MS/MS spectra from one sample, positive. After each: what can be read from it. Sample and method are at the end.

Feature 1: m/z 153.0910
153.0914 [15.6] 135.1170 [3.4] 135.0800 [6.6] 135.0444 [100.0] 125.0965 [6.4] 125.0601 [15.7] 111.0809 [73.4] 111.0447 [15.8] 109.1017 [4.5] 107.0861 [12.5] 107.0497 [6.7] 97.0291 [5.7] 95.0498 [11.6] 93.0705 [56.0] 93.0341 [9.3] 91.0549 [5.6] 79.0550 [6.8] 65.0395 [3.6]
The ion is C9H13O2+. tR 11.1 min.
Peak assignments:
- 79.0550: C6H7+ loss of C3H6O2
- 91.0549: C7H7+ loss of C2H6O2
- 93.0341: C6H5O+ loss of C3H8O
- 93.0705: C7H9+ loss of C2H4O2
- 95.0498: C6H7O+ loss of C3H6O
- 97.0291: C5H5O2+ loss of C4H8
- 107.0497: C7H7O+ loss of C2H6O
- 107.0861: C8H11+ loss of CH2O2
- 109.1017: C8H13+ loss of CO2
- 111.0447: C6H7O2+ loss of C3H6
- 111.0809: C7H11O+ loss of C2H2O
- 125.0601: C7H9O2+ loss of C2H4
- 125.0965: C8H13O+ loss of CO
- 153.0914: C9H13O2+ precursor

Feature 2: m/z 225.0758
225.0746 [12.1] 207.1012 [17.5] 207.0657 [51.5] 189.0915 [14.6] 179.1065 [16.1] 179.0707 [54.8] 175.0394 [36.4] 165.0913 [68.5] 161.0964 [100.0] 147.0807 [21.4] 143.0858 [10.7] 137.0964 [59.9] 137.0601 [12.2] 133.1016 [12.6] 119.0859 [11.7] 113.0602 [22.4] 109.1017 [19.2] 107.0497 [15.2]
The ion is C11H13O5+. tR 11.1 min.
Peak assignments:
- 107.0497: C7H7O+
- 109.1017: C8H13+
- 113.0602: C6H9O2+
- 119.0859: C9H11+
- 137.0601: C8H9O2+ loss of C3H4O3
- 137.0964: C9H13O+ loss of C2O4
- 147.0807: C10H11O+ loss of CH2O4
- 175.0394: C10H7O3+ loss of CH6O2
- 179.0707: C10H11O3+ loss of CH2O2
- 207.0657: C11H11O4+ loss of H2O
- 225.0746: C11H13O5+ precursor

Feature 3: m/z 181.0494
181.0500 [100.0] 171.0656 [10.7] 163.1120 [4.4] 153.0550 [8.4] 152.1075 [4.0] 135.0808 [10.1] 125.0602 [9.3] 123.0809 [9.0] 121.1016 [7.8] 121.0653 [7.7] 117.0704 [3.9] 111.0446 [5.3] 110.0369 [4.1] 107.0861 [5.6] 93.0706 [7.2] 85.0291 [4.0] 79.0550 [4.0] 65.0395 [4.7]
The ion is C9H9O4+. tR 11.1 min.
Candidates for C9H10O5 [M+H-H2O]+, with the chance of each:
- Syringic acid, COc1cc(C(=O)O)cc(OC)c1O, p=35%
- 3-Hydroxy-4,5-dimethoxybenzoic acid, COc1cc(C(=O)O)cc(O)c1OC, p=4%
- something else, p=61%
Peak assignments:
- 65.0395: C5H5+
- 79.0550: C6H7+
- 85.0291: C4H5O2+ loss of C5H4O2
- 93.0706: C7H9+ loss of C2O4
- 110.0369: C6H6O2+•
- 111.0446: C6H7O2+ loss of C3H2O2
- 125.0602: C7H9O2+ loss of C2O2
- 153.0550: C8H9O3+ loss of CO
- 181.0500: C9H9O4+ precursor

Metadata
Source: Mus musculus
Instrument: Q-Exactive
Study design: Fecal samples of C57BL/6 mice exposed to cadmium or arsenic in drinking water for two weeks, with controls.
Time: 2 weeks exposure
Strain: C57BL/6
Medium: drinking water
Method: nanoLC Q-Exactive positive DDA
Material: feces
Study: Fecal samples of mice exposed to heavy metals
